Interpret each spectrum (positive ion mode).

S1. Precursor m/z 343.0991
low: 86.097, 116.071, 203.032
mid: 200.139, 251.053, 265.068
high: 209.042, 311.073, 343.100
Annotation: Ion C13H20NaO9+, likely [M+Na]+ of C13H20O9; structure open. Confidence 0.79. Observed at 2.4 min.
Fragment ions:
- 209.042 = C8H10NaO5+
- 251.053 = C10H12NaO6+
- 311.073 = C12H16NaO8+
- 343.100 = C13H20NaO9+ (precursor)
Candidates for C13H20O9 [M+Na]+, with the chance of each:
- COC1OC(CO)C(OC(C)=O)C(OC(C)=O)C1OC(C)=O: 0.07
- COC1OC(COC(C)=O)C(O)C(OC(C)=O)C1OC(C)=O: 0.05
- COC1(C(C)=O)OC(CO)C(O)C(O)C1(OC(C)=O)C(C)=O: 0.04
- other: 0.84

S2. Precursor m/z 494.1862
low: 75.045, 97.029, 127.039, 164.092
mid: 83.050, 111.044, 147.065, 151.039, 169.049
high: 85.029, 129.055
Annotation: Tentatively COc1cc(C(=O)O)ccc1OC1OC(CO)C(O)C(O)C1OC1OC(C)C(O)C(O)C1O or a related isomer (C20H28O13, [M+NH4]+). Likely class: Tannins. Confidence 0.53. Observed at 2.5 min.
Fragment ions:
- 83.050 = C5H7O+
- 85.029 = C4H5O2+
- 111.044 = C6H7O2+
- 129.055 = C6H9O3+
- 147.065 = C6H11O4+
- 151.039 = C8H7O3+
- 164.092 = C6H14NO4+
- 169.049 = C8H9O4+

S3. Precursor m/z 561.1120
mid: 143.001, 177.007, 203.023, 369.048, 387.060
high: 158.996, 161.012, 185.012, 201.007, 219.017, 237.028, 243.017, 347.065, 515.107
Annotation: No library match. Formula: undetermined. Losses from the precursor: CH2O2 to 515.107. Observed at 2.5 min.

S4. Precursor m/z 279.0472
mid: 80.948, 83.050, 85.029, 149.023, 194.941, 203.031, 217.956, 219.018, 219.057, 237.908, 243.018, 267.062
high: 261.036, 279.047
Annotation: Ion C11H12NaO7+, likely [M+Na]+ of C11H12O7; structure open. Observed at 2.5 min.

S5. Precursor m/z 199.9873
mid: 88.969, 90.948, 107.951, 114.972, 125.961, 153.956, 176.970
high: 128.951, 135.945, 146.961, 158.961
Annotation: Reads as inorganic or metal-containing ion. Confidence 0.80. Observed at 2.5 min.

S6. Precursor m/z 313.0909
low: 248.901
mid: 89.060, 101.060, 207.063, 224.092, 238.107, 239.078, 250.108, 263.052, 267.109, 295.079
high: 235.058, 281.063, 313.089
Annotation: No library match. Formula: undetermined. Low-mass fragments fit 101.060 C5H9O2+, 89.060 C4H9O2+. Observed at 2.5 min.

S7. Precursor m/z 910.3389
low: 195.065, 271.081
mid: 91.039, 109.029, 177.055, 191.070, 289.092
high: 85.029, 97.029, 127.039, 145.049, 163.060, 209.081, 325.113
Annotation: Ion C35H60NO26+, likely [M+NH4]+ of C35H56O26; structure open. Confidence 0.73. Observed at 2.6 min.
Fragment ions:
- 85.029 = C4H5O2+
- 91.039 = C3H7O3+
- 97.029 = C5H5O2+
- 109.029 = C6H5O2+
- 127.039 = C6H7O3+
- 145.049 = C6H9O4+
- 163.060 = C6H11O5+
- 177.055 = C10H9O3+
- 191.070 = C11H11O3+
- 195.065 = C10H11O4+
- 209.081 = C11H13O4+
- 289.092 = C12H17O8+
- 325.113 = C12H21O10+

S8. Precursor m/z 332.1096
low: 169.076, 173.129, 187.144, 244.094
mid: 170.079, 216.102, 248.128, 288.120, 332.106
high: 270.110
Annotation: Best ion formula, uncertain: C15H19NNaO6+. Another ion of the same compound would help confirm this. Confidence 0.82. Observed at 2.6 min.
Fragment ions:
- 170.079 = C6H13NNaO3+
- 216.102 = C13H14NO2+
- 244.094 = C12H15NNaO3+
- 248.128 = C14H18NO3+
- 270.110 = C14H17NNaO3+

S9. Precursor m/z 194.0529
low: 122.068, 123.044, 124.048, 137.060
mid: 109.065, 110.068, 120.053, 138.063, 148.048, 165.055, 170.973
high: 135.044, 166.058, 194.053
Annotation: The ion is C10H9O4+. What was isolated is the M+1 isotope of that ion. Observed at 2.6 min.

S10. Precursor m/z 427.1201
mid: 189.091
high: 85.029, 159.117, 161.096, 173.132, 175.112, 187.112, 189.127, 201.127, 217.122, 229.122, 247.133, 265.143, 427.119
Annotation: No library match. Formula: undetermined. Low-mass fragments fit 173.132 C13H17+, 159.117 C12H15+, 85.029 C4H5O2+. Observed at 2.7 min.

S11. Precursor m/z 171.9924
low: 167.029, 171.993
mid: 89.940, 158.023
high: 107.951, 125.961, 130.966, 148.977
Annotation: Reads as inorganic or metal-containing ion. Confidence 0.80. Observed at 2.7 min.

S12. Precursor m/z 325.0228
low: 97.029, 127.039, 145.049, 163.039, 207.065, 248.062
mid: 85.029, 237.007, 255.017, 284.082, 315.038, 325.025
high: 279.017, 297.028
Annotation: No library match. Tentative formulas, best first: C10H13O10S+ 0.65. Under C10H13O10S+: peaks explained: 297.028 C9H13O9S+, 279.017 C9H11O8S+, 255.017 C7H11O8S+, 237.007 C7H9O7S+, 145.049 C6H9O4+, 97.029 C5H5O2+, 85.029 C4H5O2+. Losses from the precursor: CO to 297.028, CH2O2 to 279.017. Observed at 2.7 min.

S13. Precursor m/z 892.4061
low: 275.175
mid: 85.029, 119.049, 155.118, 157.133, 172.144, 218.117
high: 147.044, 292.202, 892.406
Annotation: Best ion formula, uncertain: C43H62N3O17+. Confidence 0.68. Observed at 2.7 min.
Fragment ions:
- 85.029 = C4H5O2+
- 119.049 = C8H7O+
- 147.044 = C9H7O2+
- 155.118 = C8H15N2O+
- 157.133 = C8H17N2O+
- 172.144 = C8H18N3O+
- 218.117 = C13H16NO2+
- 275.175 = C16H23N2O2+
- 292.202 = C16H26N3O2+
- 892.406 = C43H62N3O17+ (precursor)

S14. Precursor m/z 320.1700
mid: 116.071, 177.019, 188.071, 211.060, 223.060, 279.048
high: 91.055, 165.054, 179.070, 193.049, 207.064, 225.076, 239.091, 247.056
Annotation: Best ion formula, uncertain: C14H26NO7+. Another ion of the same compound would help confirm this. Confidence 0.51. Observed at 2.8 min.
Fragment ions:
- 91.055 = C7H7+
- 165.054 = C9H9O3+
- 188.071 = C11H10NO2+
- 225.076 = C11H13O5+
- 239.091 = C12H15O5+

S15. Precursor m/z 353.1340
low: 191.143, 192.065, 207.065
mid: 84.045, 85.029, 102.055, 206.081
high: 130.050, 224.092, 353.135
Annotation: Best ion formula, uncertain: C16H21N2O7+. A better scan would help confirm this. Confidence 0.75. Observed at 2.8 min.
Fragment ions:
- 84.045 = C4H6NO+
- 85.029 = C4H5O2+
- 102.055 = C4H8NO2+
- 130.050 = C5H8NO3+
- 206.081 = C11H12NO3+
- 207.065 = C11H11O4+
- 224.092 = C11H14NO4+
- 353.135 = C16H21N2O7+ (precursor)

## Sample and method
Source: Stachytarpheta cayennensis
Instrument: Q Exactive
Material: plant
Latitude and longitude as deposited: 21.63 N, 158.04 W
Method: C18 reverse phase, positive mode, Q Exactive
Extract: methanol-water (4:1)
Project: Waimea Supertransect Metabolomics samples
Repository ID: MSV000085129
